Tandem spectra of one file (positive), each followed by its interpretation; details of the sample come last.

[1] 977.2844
331.081/100(C17H15O7+)  332.085/20  493.132/20(C23H25O12+)  815.239/16(C39H43O19+ (C6H10O5 lost))  977.290/14(C45H53O24+ precursor)  816.242/8  249.040/5(C12H9O6+)  293.100/5(C15H17O6+)  147.045/5(C9H7O2+)  494.133/5
Assignment: Tentatively COc1cc(C=CC(=O)OC2C(C)OC(OCC3OC(Oc4cc5c(OC6OC(CO)C(O)C(O)C6O)cc(O)cc5[o+]c4-c4cc(OC)c(O)c(OC)c4)C(O)C(O)C3O)C(O)C2O)ccc1O or a related isomer (C45H53O24, [M]+). Eluted at 5.1 min.

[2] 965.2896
147.044/100(C9H7O2+)  349.092/76(C17H17O8+)  223.061/75(C11H11O5+)  293.101/69(C15H17O6+)  317.067/66(C16H13O7+)  181.049/49(C9H9O4+)  331.081/32(C17H15O7+)  801.217/21  249.041/17(C12H9O6+)  479.124/16(C15H27O17+)
Assignment: Ion C44H53O24+, likely [M+H]+ of C44H52O24; structure open. Eluted at 5.2 min.

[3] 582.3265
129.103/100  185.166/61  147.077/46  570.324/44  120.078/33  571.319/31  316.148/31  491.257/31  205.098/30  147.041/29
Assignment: Fragments with one fitting formula: 129.103 C6H13N2O+. No formula scored well. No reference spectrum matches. Eluted at 5.2 min.

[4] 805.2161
147.043/100(C9H7O2+)  293.102/57(C15H17O6+)  317.064/17  148.048/14  294.103/12  350.143/11  318.071/11(C14H15NaO7+•)  229.120/10(C13H18NaO2+)  111.052/10  119.051/10
Assignment: Ion formula probably C35H42NaO20+. Eluted at 5.3 min.

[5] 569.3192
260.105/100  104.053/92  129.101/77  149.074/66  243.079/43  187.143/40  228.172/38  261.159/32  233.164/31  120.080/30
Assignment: Fragments with one fitting formula: 120.080 C8H10N+. Often a marker: 120.080 (phenylalanine immonium); isomers are possible. No formula scored well. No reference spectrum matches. Eluted at 5.3 min.

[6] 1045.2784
429.080/100(C21H17O10+)  147.043/59(C9H7O2+)  293.102/57(C15H17O6+)  317.065/24(C16H13O7+)  430.090/20(C21H18O10+•)  249.041/17  591.137/12  885.483/11  431.098/10(C21H19O10+)  411.080/9
Assignment: Ion formula probably C48H53O26+. Eluted at 5.3 min.

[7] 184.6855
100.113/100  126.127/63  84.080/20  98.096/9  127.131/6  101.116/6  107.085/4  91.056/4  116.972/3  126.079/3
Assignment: No formula scored well. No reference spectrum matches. Eluted at 5.4 min.

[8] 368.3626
100.112/100(C6H14N+)  368.361/50(C22H46N3O+ precursor)  126.127/13(C8H16N+)  278.246/10  323.308/9  216.245/8(C12H30N3+ (C10H16O lost))  101.115/8  264.231/7  123.045/4  279.251/4
Assignment: Ion formula probably C22H46N3O+. A better scan would help confirm this. Eluted at 5.4 min.
Possible structures for C22H45N3O [M+H]+ (probability): 0.13 C=CCCCCCCCC(=O)N(CCCCN(C)C)CCCCN(C)C (in silico) | 0.87 none of these

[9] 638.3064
222.112/100(C12H16NO3+)  293.186/71(C16H25N2O3+)  456.248/67(C25H34N3O5+ (C9H10O4 lost))  474.259/54(C25H36N3O6+ (C9H8O3 lost))  457.243/33(C23H37O9+ (C11H7N3 lost))  475.261/21  638.304/17(C34H44N3O9+ precursor)  223.116/16  294.188/14  236.129/9(C13H18NO3+)
Assignment: [M+H]+ of C34H43N3O9; best candidate, uncertain: O=C(CCc1ccc(O)c(O)c1)NCCCCN(CCCNC(=O)CCc1ccc(O)c(O)c1)C(=O)CCc1ccc(O)c(O)c1. Eluted at 5.4 min.
Possible structures for C34H43N3O9 [M+H]+ (probability): 0.52 O=C(CCc1ccc(O)c(O)c1)NCCCCN(CCCNC(=O)CCc1ccc(O)c(O)c1)C(=O)CCc1ccc(O)c(O)c1 | 0.03 O=C(CCc1ccc(O)c(O)c1)NCCCNCCCCN(C(=O)CCc1ccc(O)c(O)c1)C(=O)CCc1ccc(O)c(O)c1 (in silico) | 0.45 none of these

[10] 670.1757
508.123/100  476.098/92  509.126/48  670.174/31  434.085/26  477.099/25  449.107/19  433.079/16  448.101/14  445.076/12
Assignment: Precursor loses C6H10O5 to 508.123. Ranked ion formulas (unconfirmed): C32H32NO15+ 0.28. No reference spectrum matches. Eluted at 5.4 min.

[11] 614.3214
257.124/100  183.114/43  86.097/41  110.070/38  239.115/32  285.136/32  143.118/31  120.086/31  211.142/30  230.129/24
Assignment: Fragments with one fitting formula: 143.118 C7H15N2O+, 110.070 C5H8N3+, 86.097 C5H12N+. Often a marker: 110.070 (histidine immonium), 86.097 (leucine or isoleucine immonium); isomers are possible. No formula scored well. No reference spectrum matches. Eluted at 5.4 min.

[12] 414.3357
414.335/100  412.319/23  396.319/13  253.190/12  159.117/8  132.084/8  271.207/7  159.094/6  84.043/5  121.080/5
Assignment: Ion formula probably C27H44NO2+. Eluted at 5.5 min.

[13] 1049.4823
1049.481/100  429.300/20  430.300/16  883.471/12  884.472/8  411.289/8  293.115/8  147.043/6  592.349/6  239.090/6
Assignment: No formula scored well. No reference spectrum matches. Eluted at 5.5 min.

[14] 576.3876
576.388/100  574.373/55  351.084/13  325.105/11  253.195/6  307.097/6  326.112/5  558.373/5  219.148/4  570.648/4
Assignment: Ion formula probably C33H54NO7+. A better scan would help confirm this. Eluted at 5.5 min.

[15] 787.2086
147.043/100(C9H7O2+)  293.102/51(C15H17O6+)  333.060/16(C16H13O8+)  148.048/12  294.101/9  315.053/9  187.076/7(C12H11O2+)  231.104/6  213.091/6(C14H13O2+)  257.089/6
Assignment: Ion formula probably C37H39O19+. Eluted at 5.5 min.

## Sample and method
Species: Solanum tuberosum
Mass spectrometer: maXis Impact
Flesh color: Purple
Strain: Purple Majesty
Treatment: raw (unprocessed)
Material: potato tuber
Method: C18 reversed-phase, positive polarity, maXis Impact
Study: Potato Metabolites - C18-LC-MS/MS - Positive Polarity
